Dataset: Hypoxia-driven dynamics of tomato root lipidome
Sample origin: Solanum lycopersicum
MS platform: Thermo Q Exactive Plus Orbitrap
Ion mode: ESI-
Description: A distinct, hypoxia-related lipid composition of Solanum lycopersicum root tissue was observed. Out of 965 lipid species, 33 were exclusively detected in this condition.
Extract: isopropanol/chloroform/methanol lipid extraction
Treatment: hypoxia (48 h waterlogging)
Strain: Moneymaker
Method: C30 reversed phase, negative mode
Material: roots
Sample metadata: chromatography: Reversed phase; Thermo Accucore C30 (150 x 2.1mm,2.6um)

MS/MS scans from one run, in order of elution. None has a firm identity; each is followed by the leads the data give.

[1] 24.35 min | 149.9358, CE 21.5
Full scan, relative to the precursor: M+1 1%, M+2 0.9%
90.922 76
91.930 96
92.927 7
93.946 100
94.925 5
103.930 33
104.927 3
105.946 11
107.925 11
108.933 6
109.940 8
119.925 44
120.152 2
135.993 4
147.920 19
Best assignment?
Reads as inorganic or metal-containing ion. Estimated probability 0.80.

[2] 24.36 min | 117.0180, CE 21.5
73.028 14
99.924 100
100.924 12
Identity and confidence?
Reads as inorganic or metal-containing ion. Estimated probability 0.80. The spectrum may be mixed.

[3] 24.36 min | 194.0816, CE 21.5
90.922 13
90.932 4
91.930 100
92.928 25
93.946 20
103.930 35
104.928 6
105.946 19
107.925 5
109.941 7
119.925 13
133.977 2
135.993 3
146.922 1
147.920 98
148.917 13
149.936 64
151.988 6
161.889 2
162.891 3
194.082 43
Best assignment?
Reads as inorganic or metal-containing ion. Estimated probability 0.80. The spectrum may be mixed.

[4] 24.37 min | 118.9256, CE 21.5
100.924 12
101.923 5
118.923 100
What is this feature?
Reads as inorganic or metal-containing ion. This scan alone may not settle the call. Estimated probability 0.78. The spectrum may be mixed.

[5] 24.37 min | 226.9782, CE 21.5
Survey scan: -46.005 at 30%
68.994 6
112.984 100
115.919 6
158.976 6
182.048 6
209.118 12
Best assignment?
Reads as inorganic or metal-containing ion. This scan alone may not settle the call. Estimated probability 0.78.

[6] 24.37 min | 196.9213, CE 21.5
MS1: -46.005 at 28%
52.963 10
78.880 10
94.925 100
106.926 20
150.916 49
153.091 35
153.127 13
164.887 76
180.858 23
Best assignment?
Reads as inorganic or metal-containing ion. Estimated probability 0.80.

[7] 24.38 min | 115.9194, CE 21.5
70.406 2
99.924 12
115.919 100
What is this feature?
Reads as inorganic or metal-containing ion. This scan alone may not settle the call. Estimated probability 0.78.

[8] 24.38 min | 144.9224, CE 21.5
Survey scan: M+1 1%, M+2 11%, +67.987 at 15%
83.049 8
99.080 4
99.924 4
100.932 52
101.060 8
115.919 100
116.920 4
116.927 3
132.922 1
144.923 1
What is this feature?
Reads as inorganic or metal-containing ion. Estimated probability 0.80.

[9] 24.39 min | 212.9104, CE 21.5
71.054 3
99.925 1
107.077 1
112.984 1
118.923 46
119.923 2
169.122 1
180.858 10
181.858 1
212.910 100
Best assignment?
Reads as inorganic or metal-containing ion. Estimated probability 0.80.

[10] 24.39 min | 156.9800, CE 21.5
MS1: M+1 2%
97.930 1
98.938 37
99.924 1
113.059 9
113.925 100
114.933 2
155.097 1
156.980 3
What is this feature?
Reads as inorganic or metal-containing ion. Estimated probability 0.80.

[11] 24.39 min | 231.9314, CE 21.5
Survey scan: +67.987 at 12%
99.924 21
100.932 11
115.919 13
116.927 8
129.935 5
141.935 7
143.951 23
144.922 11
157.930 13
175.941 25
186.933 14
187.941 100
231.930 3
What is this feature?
Reads as inorganic or metal-containing ion. Estimated probability 0.80.

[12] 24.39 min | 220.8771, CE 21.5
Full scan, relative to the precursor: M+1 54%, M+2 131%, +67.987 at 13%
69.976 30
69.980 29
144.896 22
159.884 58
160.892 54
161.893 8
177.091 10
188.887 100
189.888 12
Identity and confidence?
Reads as inorganic or metal-containing ion. Estimated probability 0.80.

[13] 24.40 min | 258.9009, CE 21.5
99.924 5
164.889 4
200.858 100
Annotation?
Reads as inorganic or metal-containing ion. This scan alone may not settle the call. Estimated probability 0.78.

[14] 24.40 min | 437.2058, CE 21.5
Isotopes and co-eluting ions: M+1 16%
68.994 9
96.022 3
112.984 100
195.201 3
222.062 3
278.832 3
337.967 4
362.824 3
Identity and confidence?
Best ion formula, uncertain: C23H30N2NaO5-. This ion alone may not settle the call.

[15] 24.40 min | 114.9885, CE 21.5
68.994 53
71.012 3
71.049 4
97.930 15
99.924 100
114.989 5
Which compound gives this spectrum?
Reads as inorganic or metal-containing ion. This scan alone may not settle the call. Estimated probability 0.78. The spectrum may be mixed.

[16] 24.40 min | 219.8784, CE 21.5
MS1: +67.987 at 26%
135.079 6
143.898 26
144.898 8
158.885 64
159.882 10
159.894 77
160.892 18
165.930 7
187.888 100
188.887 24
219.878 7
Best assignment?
Reads as inorganic or metal-containing ion. Estimated probability 0.80.
